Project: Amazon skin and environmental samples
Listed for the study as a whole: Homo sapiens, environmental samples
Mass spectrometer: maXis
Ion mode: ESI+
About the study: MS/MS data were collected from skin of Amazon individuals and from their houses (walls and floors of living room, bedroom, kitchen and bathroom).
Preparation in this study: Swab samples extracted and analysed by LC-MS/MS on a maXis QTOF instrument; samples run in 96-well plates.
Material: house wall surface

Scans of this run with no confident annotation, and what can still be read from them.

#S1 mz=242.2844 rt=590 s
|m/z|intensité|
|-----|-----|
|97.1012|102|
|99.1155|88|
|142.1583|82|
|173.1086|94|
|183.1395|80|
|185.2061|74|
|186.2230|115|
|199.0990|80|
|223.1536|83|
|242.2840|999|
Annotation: Ion formula C16H36N+; adduct and structure open.

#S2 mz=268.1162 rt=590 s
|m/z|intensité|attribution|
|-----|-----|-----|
|87.0444|73|C4H7O2+|
|88.0486|87||
|101.0581|170||
|149.1175|83|C7H17O3+|
|172.0974|335|C8H14NO3+ (C3H5NaO2 lost)|
|186.1133|640|C9H16NO3+ (C2H3NaO2 lost)|
|188.1257|100||
|249.1421|162||
|250.1543|83||
|268.1156|999|precursor|
Annotation: Tentative composition C11H19NNaO5+. (p = 0.52).
Structure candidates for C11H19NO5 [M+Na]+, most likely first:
  CC(=O)OCCCN(CCOC(C)=O)C(C)=O (in silico), p=11%
  not listed, p=89%

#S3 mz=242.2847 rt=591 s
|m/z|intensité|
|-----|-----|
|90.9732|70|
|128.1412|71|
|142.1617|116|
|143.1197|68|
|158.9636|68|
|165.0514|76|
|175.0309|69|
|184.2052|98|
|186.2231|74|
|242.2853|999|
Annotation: Ion formula C16H36N+; adduct and structure open.

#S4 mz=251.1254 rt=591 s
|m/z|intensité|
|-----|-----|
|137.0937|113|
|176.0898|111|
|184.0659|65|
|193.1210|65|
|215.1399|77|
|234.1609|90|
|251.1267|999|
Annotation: Tentative composition C12H20NaO4+.

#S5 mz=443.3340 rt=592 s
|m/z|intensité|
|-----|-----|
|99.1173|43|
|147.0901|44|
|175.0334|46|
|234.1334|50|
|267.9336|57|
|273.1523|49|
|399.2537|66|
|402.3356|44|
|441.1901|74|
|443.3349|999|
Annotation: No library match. Formula: undetermined. Small ions: 99.1173 C7H15+.

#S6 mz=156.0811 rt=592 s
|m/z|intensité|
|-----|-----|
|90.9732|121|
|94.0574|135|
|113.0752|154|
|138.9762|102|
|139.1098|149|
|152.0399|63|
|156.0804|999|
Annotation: Tentative composition C11H10N+. This scan alone may not settle the call.

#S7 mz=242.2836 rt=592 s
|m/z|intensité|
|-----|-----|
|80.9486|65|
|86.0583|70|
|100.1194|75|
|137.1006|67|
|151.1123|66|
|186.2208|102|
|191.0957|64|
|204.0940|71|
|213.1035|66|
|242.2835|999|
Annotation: Tentative composition C16H36N+.

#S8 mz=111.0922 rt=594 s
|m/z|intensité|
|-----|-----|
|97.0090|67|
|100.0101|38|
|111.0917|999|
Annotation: Tentative composition C6H11N2+. This scan alone may not settle the call.

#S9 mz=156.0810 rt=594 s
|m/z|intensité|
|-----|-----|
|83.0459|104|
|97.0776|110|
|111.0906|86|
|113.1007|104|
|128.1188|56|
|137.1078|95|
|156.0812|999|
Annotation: Tentative composition C11H10N+. This scan alone may not settle the call.

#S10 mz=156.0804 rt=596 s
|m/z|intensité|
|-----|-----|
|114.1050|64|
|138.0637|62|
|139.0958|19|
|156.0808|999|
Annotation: Tentative composition C11H10N+. This scan alone may not settle the call.

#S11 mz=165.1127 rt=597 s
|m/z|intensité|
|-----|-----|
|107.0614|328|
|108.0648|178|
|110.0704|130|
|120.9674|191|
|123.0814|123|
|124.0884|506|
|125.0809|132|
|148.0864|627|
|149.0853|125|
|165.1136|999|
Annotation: Ion formula C8H13N4+; adduct and structure open. This scan alone may not settle the call.

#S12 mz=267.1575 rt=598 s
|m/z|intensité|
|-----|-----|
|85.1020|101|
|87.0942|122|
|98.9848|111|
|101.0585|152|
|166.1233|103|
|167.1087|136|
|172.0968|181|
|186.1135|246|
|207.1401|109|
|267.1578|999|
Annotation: Tentative composition C15H23O4+. This spectrum alone may not be enough to confirm it.
